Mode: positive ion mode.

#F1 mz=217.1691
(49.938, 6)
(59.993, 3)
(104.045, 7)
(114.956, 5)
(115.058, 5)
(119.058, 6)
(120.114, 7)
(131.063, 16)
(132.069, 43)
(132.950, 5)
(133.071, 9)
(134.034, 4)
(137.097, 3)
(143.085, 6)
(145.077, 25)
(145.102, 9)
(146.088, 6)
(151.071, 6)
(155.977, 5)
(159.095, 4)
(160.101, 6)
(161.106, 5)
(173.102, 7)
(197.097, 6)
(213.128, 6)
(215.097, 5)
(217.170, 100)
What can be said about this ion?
C14H21N2+; most likely C14H20N2 as [M+H]+. No structure assigned. Retention 259 s.

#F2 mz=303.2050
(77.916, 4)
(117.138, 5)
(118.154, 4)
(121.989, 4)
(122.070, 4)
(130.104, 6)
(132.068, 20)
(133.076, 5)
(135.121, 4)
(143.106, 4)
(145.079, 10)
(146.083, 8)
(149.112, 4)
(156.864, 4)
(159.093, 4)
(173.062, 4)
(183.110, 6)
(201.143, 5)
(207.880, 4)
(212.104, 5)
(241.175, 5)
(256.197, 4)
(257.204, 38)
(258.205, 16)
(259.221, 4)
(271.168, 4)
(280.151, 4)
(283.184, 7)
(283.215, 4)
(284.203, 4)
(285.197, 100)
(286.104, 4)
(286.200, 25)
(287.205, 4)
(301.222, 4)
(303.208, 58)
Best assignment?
C18H27N2O2+; most likely C18H26N2O2 as [M+H]+. No structure assigned. A better scan would help confirm this. Confidence 0.75. Retention 260 s.
Peak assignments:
117.138 C6H17N2+
133.076 C8H9N2+
143.106 C8H15O2+
159.093 C10H11N2+
257.204 C17H25N2+
285.197 C18H25N2O+
303.208 C18H27N2O2+ (precursor)

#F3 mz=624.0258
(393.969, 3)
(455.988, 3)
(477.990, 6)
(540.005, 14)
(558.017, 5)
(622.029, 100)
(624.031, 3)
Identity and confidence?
Likely inorganic or metal-containing ion. A better scan would help confirm this. Confidence 0.58. Retention 262 s.

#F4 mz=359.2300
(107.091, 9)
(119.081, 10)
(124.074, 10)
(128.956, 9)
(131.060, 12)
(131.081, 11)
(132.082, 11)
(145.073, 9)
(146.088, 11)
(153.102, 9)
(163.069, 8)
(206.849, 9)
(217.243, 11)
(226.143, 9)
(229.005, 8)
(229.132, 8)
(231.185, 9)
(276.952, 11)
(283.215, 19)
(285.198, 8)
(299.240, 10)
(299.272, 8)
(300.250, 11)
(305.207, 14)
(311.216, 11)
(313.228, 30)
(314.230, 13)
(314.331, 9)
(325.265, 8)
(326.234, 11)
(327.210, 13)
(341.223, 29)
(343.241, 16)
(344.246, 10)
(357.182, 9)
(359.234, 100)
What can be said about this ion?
Neutral losses: H2O to 341.223, CH2O2 to 313.228. Ranked ion formulas (unconfirmed): C21H31N2O3+ 0.86. Top candidate: [M+H]+ of C21H30N2O3. Under C21H31N2O3+: main product ions: 341.223 C21H29N2O2+, 327.210 C20H27N2O2+, 313.228 C20H29N2O+, 285.198 C18H25N2O+, 283.215 C19H27N2+, 231.185 C15H23N2+, 229.132 C14H17N2O+, 226.143 C12H20NO3+, 153.102 C8H13N2O+, 132.082 C9H10N+, 131.081 C5H11N2O2+, 131.060 C8H7N2+, 119.081 C4H11N2O2+. Retention 267 s.

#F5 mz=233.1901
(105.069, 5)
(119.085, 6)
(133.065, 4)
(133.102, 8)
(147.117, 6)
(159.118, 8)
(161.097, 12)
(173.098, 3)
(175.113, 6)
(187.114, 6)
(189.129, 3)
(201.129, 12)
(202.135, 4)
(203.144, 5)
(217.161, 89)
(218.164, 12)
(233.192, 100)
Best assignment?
C16H25O+; most likely C16H24O as [M+H]+. No structure assigned. Confidence 0.79. Retention 270 s.
Candidates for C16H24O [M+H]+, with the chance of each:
1-(3,5-ditert-butylphenyl)ethanone, CC(=O)c1cc(C(C)(C)C)cc(C(C)(C)C)c1 0.10
other 0.90
Peak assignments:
105.069 C8H9+
119.085 C9H11+
133.065 C9H9O+
133.102 C10H13+
147.117 C11H15+
159.118 C12H15+
161.097 C11H13O+
175.113 C12H15O+
203.144 C14H19O+
217.161 C15H21O+
233.192 C16H25O+ (precursor)

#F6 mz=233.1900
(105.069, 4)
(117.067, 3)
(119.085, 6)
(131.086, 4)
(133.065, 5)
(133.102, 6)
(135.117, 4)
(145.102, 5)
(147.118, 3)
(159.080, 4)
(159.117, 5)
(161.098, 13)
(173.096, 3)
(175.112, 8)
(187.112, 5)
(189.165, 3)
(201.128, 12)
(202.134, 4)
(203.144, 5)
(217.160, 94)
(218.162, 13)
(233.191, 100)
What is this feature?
C16H25O+; most likely C16H24O as [M+H]+. No structure assigned. Confidence 0.78. Retention 271 s.
Candidates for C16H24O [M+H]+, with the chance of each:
1-(3,5-ditert-butylphenyl)ethanone, CC(=O)c1cc(C(C)(C)C)cc(C(C)(C)C)c1 0.10
other 0.90
Peak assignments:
105.069 C8H9+
119.085 C9H11+
133.065 C9H9O+
133.102 C10H13+
145.102 C11H13+
159.117 C12H15+
161.098 C11H13O+
175.112 C12H15O+
203.144 C14H19O+
217.160 C15H21O+
233.191 C16H25O+ (precursor)

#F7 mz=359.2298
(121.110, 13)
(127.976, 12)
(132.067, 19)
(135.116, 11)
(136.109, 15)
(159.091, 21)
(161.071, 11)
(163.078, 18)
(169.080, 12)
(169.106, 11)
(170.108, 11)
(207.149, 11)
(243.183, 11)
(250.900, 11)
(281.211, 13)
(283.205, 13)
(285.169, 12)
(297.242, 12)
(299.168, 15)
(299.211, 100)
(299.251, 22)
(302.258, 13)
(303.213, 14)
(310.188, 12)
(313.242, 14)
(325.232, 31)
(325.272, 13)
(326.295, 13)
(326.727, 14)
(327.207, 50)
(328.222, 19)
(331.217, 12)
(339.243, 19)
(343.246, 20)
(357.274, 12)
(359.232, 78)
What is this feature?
Neutral losses: CH4O to 327.207, C2H4O2 to 299.211. Retention 277 s.

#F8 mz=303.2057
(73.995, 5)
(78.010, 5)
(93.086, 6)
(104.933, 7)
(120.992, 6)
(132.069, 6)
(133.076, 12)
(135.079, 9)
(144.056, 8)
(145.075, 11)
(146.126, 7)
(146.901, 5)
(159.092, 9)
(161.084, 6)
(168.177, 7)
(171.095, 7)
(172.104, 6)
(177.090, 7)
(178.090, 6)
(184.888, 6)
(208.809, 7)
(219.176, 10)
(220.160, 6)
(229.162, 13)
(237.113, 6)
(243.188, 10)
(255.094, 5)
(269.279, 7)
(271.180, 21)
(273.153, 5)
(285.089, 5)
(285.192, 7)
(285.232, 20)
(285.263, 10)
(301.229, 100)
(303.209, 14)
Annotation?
Best ion formula, uncertain: C18H27N2O2+. A better scan would help confirm this. Some main peaks are unassigned, so the spectrum may be mixed. Retention 278 s.

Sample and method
MS platform: impact
Method: injection 20 uL
Extract: carbon solid-phase filter
Material: sea surface water
Dataset: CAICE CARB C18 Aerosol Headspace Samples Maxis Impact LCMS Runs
Tags: CAICE
Accession: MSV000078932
